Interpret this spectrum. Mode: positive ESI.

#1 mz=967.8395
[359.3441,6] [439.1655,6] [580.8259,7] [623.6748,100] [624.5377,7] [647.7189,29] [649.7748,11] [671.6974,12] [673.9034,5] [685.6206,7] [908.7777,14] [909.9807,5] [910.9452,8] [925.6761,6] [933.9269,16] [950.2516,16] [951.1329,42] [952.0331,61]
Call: Tentative composition C61H111N2O6+. Another ion of the same compound would help confirm this. It comes off at 4267 s.

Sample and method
Sample origin: Mus musculus; MERS coronavirus
Acquired on: LTQ Orbitrap Velos
Material: lung
Dose: 5x10^6 pfu
Method: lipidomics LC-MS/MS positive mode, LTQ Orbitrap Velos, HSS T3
Time: day 4
Strain: C57BL/6J-hDPP4
Treatment: icMERS-CoV MA1 infection, 5x10^6 pfu
Dataset: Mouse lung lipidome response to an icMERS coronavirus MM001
